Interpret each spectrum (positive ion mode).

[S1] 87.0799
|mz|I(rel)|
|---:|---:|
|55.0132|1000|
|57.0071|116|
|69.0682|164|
Composition C5H11O+; not identified further. A better scan would help confirm this. Some main peaks are unassigned, so the spectrum may be mixed. tR 13.4 min.

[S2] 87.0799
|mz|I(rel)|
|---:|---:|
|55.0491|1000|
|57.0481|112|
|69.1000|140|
Composition C5H11O+; not identified further. A better scan would help confirm this. Some main peaks are unassigned, so the spectrum may be mixed. tR 13.4 min.

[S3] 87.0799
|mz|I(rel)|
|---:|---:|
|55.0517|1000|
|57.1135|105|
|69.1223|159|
Composition C5H11O+; not identified further. A better scan would help confirm this. Some main peaks are unassigned, so the spectrum may be mixed. tR 13.4 min.

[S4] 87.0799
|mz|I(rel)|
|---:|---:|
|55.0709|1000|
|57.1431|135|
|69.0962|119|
Composition C5H11O+; not identified further. A better scan would help confirm this. Some main peaks are unassigned, so the spectrum may be mixed. tR 13.4 min.

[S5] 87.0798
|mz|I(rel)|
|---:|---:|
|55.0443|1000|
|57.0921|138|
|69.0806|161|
Best ion formula, uncertain: C5H11O+. A better scan would help confirm this. Some main peaks are unassigned, so the spectrum may be mixed. tR 13.5 min.

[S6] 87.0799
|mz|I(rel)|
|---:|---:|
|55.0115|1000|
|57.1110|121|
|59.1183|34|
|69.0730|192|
Best ion formula, uncertain: C5H11O+. A better scan would help confirm this. Some main peaks are unassigned, so the spectrum may be mixed. tR 13.5 min.

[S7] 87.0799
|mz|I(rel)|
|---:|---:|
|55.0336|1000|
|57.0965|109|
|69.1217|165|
Composition C5H11O+; not identified further. A better scan would help confirm this. Some main peaks are unassigned, so the spectrum may be mixed. tR 13.5 min.

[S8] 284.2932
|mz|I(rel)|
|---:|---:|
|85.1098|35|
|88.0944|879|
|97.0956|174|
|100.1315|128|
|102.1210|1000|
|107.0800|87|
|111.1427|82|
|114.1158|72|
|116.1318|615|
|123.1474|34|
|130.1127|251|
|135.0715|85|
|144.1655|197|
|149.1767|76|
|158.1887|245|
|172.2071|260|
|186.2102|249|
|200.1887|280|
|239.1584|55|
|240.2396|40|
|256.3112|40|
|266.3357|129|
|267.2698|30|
Best ion formula, uncertain: C18H38NO+. A better scan would help confirm this. Some main peaks are unassigned, so the spectrum may be mixed. tR 13.5 min.

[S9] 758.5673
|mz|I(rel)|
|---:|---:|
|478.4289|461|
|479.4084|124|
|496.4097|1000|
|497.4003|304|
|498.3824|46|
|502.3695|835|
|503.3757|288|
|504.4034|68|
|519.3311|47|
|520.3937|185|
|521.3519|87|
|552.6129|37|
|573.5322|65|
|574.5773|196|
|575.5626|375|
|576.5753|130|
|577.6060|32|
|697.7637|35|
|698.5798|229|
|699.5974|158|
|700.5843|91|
A weak lead: PC 34:2, C42H80NO8P, [M+H]+. A better scan would help confirm this. Confidence 0.54. tR 13.5 min.
Peak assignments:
- 479.4084: C30H55O4+
- 496.4097: C26H59NO5P+
- 504.4034: C31H54NO4+

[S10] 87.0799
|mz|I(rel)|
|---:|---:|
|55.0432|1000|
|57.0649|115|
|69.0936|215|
Best ion formula, uncertain: C5H11O+. A better scan would help confirm this. Some main peaks are unassigned, so the spectrum may be mixed. tR 13.6 min.

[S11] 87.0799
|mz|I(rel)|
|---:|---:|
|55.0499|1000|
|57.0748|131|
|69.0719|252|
Best ion formula, uncertain: C5H11O+. A better scan would help confirm this. Some main peaks are unassigned, so the spectrum may be mixed. tR 13.6 min.

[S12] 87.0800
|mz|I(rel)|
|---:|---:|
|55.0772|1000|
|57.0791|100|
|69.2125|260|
Composition C5H11O+; not identified further. A better scan would help confirm this. Some main peaks are unassigned, so the spectrum may be mixed. tR 13.7 min.

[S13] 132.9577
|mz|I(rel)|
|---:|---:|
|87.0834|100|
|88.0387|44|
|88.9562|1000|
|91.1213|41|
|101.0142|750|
Likely inorganic or metal-containing ion. A better scan would help confirm this. Confidence 0.71. tR 13.7 min.

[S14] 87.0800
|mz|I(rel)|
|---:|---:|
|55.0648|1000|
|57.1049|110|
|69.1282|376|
Best ion formula, uncertain: C5H11O+. A better scan would help confirm this. Some main peaks are unassigned, so the spectrum may be mixed. tR 13.8 min.

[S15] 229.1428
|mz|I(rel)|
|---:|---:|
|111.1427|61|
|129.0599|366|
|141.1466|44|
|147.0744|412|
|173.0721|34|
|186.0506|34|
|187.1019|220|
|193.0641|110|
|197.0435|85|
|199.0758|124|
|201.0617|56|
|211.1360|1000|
Likely formula C12H20O4 ([M+H]+, ion C12H21O4+). Some main peaks are unassigned, so the spectrum may be mixed. tR 13.8 min.

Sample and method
Acquired on: LTQ Orbitrap Velos (Thermo Scientific)
Study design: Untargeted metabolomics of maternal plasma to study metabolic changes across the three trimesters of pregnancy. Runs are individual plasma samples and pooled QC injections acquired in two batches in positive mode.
This injection: run type: pooled QC
Dataset: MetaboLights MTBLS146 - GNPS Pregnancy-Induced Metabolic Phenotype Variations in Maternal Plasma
